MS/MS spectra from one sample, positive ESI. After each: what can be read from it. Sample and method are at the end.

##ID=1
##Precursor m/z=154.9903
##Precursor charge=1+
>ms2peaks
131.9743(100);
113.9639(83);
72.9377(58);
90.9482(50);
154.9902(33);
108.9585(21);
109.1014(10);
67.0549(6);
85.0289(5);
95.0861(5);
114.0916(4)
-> Likely inorganic or metal-containing ion. Retention 7.6 min.

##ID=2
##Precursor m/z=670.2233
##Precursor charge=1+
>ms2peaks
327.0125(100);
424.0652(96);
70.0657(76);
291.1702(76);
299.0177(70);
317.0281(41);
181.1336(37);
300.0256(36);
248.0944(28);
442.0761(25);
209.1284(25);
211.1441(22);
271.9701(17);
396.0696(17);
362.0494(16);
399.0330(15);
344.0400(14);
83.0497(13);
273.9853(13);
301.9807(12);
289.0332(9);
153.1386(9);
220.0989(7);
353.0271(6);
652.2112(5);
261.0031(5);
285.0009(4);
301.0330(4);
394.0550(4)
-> Tentatively CC(C)CC1C(=O)N2CCCC2C2(O)OC(NC(=O)C3(O)C=C4c5cccc6[nH]c(Br)c(c56)CC4N(C)C3)(C(C)C)C(=O)N12 or a related isomer (C32H40BrN5O6, [M+H]+). Retention 7.7 min.
Fragment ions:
m/z 442.0761 C21H21BrN3O3+
m/z 424.0652 C21H19BrN3O2+
m/z 399.0330 C17H14BrN5O2+•
m/z 396.0696 C17H21BrN2O4+•
m/z 394.0550 C20H17BrN3O+
m/z 362.0494 C16H17BrN3O2+
m/z 344.0400 C16H15BrN3O+
m/z 327.0125 C16H12BrN2O+
m/z 317.0281 C15H14BrN2O+
m/z 301.9807 C14H9BrNO2+
m/z 291.1702 C16H23N2O3+
m/z 273.9853 C11H7BrN4+•
m/z 271.9701 C13H7BrNO+
m/z 261.0031 C12H10BrN2+
m/z 211.1441 C11H19N2O2+
m/z 209.1284 C11H17N2O2+
m/z 181.1336 C10H17N2O+
m/z 153.1386 C9H17N2+
m/z 83.0497 C5H7O+
m/z 70.0657 C4H8N+
Structure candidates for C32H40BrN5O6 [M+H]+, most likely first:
CC(C)CC1C(=O)N2CCCC2C2(O)OC(NC(=O)C3(O)C=C4c5cccc6[nH]c(Br)c(c56)CC4N(C)C3)(C(C)C)C(=O)N12: 0.26
CCC(C)C1C(=O)N2CCCC2C2(O)OC(NC(=O)C3(O)C=C4c5cccc6[nH]c(Br)c(c56)CC4N(C)C3)(C(C)C)C(=O)N12 (in silico): 0.06
not listed: 0.68

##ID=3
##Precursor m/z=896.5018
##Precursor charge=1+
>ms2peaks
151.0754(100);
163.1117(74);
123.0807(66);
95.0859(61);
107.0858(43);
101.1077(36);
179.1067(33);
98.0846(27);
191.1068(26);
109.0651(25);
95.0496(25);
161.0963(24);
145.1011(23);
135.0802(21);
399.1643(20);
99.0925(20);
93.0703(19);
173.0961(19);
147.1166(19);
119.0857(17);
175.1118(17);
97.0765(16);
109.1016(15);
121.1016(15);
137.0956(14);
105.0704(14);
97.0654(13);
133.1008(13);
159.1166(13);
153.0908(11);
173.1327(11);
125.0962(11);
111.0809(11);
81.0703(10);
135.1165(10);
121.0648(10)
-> Low-mass fragments fit 173.1327 C13H17+, 163.1117 C11H15O+, 159.1166 C12H15+, 147.1166 C11H15+, 145.1011 C11H13+, 135.0802 C9H11O+, 125.0962 C8H13O+, 123.0807 C8H11O+, 121.1016 C9H13+, 121.0648 C8H9O+, 119.0857 C9H11+, 111.0809 C7H11O+, 109.1016 C8H13+, 109.0651 C7H9O+, 107.0858 C8H11+, 105.0704 C8H9+, 101.1077 C5H13N2+, 97.0765 C5H9N2+, 97.0654 C6H9O+, 95.0859 C7H11+, 95.0496 C6H7O+, 93.0703 C7H9+, 81.0703 C6H9+. Retention 7.7 min.

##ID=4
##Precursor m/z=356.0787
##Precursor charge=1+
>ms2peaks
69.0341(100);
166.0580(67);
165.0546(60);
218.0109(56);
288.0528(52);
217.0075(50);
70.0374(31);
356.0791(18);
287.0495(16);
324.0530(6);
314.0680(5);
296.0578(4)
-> Likely metal adduct ion. Retention 7.7 min.

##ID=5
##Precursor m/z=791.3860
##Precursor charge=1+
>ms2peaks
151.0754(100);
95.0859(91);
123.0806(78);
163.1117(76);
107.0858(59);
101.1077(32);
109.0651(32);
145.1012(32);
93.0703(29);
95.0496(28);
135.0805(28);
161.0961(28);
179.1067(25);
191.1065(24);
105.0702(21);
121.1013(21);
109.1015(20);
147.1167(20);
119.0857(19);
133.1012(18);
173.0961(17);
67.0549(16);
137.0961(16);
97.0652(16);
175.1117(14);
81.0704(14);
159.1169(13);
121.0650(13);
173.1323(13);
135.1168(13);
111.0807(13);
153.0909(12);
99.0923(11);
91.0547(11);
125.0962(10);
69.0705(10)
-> Tentatively COC1C=COC2(C)Oc3c(C)c(O)c4c(O)c(c5c(c4c3C2=O)=NC2(CCNCC2)N=5)NC(=O)C(C)=CC=CC(C)C(O)C(C)C(O)C(C)C(OC(C)=O)C1C or a related isomer (C42H54N4O11, [M+H]+). Retention 7.7 min.
Fragment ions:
m/z 191.1065 C12H15O2+
m/z 179.1067 C11H15O2+
m/z 175.1117 C12H15O+
m/z 173.1323 C13H17+
m/z 173.0961 C12H13O+
m/z 163.1117 C11H15O+
m/z 161.0961 C11H13O+
m/z 159.1169 C12H15+
m/z 153.0909 C9H13O2+
m/z 151.0754 C9H11O2+
m/z 147.1167 C11H15+
m/z 145.1012 C11H13+
m/z 137.0961 C9H13O+
m/z 135.1168 C10H15+
m/z 135.0805 C9H11O+
m/z 133.1012 C10H13+
m/z 125.0962 C8H13O+
m/z 123.0806 C8H11O+
m/z 121.1013 C9H13+
m/z 121.0650 C8H9O+
m/z 119.0857 C9H11+
m/z 111.0807 C7H11O+
m/z 109.1015 C8H13+
m/z 109.0651 C7H9O+
m/z 107.0858 C8H11+
m/z 105.0702 C8H9+
m/z 101.1077 C5H13N2+
m/z 99.0923 C5H11N2+
m/z 97.0652 C6H9O+
m/z 95.0859 C7H11+
m/z 95.0496 C6H7O+
m/z 93.0703 C7H9+
m/z 91.0547 C7H7+
m/z 81.0704 C6H9+
m/z 69.0705 C5H9+
m/z 67.0549 C5H7+

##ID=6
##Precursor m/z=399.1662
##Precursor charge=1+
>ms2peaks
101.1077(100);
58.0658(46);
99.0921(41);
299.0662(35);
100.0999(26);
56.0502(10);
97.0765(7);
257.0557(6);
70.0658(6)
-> Low-mass fragments fit 101.1077 C5H13N2+, 99.0921 C5H11N2+, 97.0765 C5H9N2+. Retention 7.7 min.

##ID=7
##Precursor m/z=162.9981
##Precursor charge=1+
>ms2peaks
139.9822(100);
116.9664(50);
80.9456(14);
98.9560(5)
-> Likely inorganic or metal-containing ion. Retention 7.7 min.

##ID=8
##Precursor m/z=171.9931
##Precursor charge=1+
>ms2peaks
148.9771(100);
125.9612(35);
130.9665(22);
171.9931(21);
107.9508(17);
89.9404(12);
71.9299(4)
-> Likely inorganic or metal-containing ion. Retention 7.7 min.

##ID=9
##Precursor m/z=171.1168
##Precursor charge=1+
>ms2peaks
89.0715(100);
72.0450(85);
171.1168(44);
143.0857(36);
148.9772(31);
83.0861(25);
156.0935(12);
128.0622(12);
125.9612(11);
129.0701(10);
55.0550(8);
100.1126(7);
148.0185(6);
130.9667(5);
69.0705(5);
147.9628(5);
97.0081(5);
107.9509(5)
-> The ion is C13H15+. This scan alone may not settle the call. Retention 7.9 min.

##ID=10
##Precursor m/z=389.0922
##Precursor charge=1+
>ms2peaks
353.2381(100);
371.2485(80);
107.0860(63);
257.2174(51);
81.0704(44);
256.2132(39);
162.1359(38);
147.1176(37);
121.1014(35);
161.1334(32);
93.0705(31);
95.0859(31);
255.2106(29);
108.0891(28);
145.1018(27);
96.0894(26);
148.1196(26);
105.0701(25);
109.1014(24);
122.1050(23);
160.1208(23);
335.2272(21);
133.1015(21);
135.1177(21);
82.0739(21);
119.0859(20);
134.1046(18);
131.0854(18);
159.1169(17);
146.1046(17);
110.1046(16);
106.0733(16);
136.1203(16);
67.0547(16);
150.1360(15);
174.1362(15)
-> Reads as iron adduct ion (FeC18H23NO5+). This scan alone may not settle the call. Retention 7.9 min.

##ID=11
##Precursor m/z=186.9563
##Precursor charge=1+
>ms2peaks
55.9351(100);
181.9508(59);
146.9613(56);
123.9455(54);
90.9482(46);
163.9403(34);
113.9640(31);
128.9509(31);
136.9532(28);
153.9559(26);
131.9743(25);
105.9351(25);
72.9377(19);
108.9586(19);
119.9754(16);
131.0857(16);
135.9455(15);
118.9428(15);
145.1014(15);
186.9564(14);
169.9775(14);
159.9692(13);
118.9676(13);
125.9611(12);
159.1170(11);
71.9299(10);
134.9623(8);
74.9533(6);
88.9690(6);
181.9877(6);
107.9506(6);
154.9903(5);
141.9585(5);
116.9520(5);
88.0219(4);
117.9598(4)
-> Likely inorganic or metal-containing ion. Retention 7.9 min.

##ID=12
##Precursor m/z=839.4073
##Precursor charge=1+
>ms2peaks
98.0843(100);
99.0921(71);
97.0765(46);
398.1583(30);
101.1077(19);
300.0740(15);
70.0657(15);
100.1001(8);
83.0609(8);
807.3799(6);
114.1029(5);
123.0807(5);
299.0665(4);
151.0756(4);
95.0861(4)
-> Tentatively COC1C=COC2(C)Oc3c(C)c(O)c4c(O)c(c(C=NN5CCN(C)CC5)c(O)c4c3C2=O)NC(=O)C(CO)=CC=CC(C)C(O)C(C)C(O)C(C)C(OC(C)=O)C1C or a related isomer (C43H58N4O13, [M+H]+). Likely class: Naphthofurans. Retention 7.9 min.
Fragment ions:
m/z 807.3799 C42H55N4O12+
m/z 300.0740 C15H12N2O5+•
m/z 299.0665 C15H11N2O5+
m/z 151.0756 C9H11O2+
m/z 123.0807 C8H11O+
m/z 114.1029 C5H12N3+
m/z 101.1077 C5H13N2+
m/z 99.0921 C5H11N2+
m/z 97.0765 C5H9N2+
m/z 95.0861 C7H11+
m/z 83.0609 C4H7N2+
m/z 70.0657 C4H8N+

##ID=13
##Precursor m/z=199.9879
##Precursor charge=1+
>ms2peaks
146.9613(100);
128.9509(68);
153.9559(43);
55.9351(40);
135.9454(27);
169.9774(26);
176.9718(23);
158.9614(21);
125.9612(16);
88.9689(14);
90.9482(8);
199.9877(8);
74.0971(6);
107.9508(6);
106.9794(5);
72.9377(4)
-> Likely inorganic or metal-containing ion. Retention 7.9 min.

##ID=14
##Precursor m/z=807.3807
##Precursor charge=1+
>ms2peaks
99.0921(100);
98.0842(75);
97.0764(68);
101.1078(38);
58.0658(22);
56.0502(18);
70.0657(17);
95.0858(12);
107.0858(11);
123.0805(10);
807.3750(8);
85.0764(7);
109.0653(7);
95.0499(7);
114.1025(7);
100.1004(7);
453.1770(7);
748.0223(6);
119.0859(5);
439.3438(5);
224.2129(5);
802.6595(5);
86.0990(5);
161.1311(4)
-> Tentatively COC1C=COC2(C)Oc3c4c(O)c5c(O)c(c(C=NN6CCN(C)CC6)c(O)c5c3C2=O)NC(=O)C(C)=CC=CC(C)C(O)C(C)C(O)C(C)C(OC(C)=O)C41C or a related isomer (C42H54N4O12, [M+H]+). Retention 7.9 min.
Fragment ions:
m/z 807.3750 C42H55N4O12+ (precursor)
m/z 224.2129 C13H26N3+
m/z 123.0805 C8H11O+
m/z 119.0859 C9H11+
m/z 114.1025 C5H12N3+
m/z 109.0653 C7H9O+
m/z 107.0858 C8H11+
m/z 101.1078 C5H13N2+
m/z 99.0921 C5H11N2+
m/z 97.0764 C5H9N2+
m/z 95.0858 C7H11+
m/z 95.0499 C6H7O+
m/z 85.0764 C4H9N2+
m/z 70.0657 C4H8N+
m/z 58.0658 C3H8N+
m/z 56.0502 C3H6N+
Structure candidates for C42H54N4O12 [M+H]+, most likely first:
CC(=O)OC1C(C)C(O)C=COC2(C)Oc3c(C)c(O)c4c(c3C2=O)C(=O)C(C=NN2CCN(C)CC2)=C(NC(=O)C(C)=CC=CC(C)C(O)C(C)C(O)C1C)C4=O (in silico): 0.04
COC1C=COC2(C)Oc3c4c(O)c5c(O)c(c(C=NN6CCN(C)CC6)c(O)c5c3C2=O)NC(=O)C(C)=CC=CC(C)C(O)C(C)C(O)C(C)C(OC(C)=O)C41C: 0.04
COC1C=COC2(C)Oc3c(C)c(O)c4c(c3C2=O)C(=O)c2c(NN3CCN(C)CC3)c(c(=O)[nH]c2=C4O)=CC=CC(C)C(O)C(C)C(O)C(C)C(OC(C)=O)C1C: 0.03
not listed: 0.89

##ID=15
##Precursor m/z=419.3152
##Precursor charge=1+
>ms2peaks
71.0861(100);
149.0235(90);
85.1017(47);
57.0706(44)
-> Likely formula C26H42O4 ([M+H]+, ion C26H43O4+). Retention 7.9 min.
Fragment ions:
m/z 149.0235 C8H5O3+
m/z 85.1017 C6H13+
m/z 71.0861 C5H11+
m/z 57.0706 C4H9+
Structure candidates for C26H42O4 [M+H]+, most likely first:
Diisononyl phthalate, CC(C)CCCCCCOC(=O)c1ccccc1C(=O)OCCCCCCC(C)C: 0.30
Bis(3,5,5-trimethylhexyl) phthalate, CC(CCOC(=O)c1ccccc1C(=O)OCCC(C)CC(C)(C)C)CC(C)(C)C: 0.05
bis(2,4-dimethylheptyl) benzene-1,2-dicarboxylate, CCCC(C)CC(C)COC(=O)c1ccccc1C(=O)OCC(C)CC(C)CCC: 0.03
not listed: 0.62

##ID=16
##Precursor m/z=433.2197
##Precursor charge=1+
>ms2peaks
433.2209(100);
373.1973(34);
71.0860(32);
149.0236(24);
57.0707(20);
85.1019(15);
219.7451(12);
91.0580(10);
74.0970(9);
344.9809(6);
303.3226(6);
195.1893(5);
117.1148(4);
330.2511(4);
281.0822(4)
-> The ion is C22H34NaO7+. Retention 8.0 min.

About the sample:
Mass spectrometer: Q Exactive HF
Preparation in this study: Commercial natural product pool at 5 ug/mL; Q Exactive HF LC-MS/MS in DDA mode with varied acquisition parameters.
Method: DDA, AGC target 5E5
Dose: 5 ug/mL
Material: commercial natural products pool
Title: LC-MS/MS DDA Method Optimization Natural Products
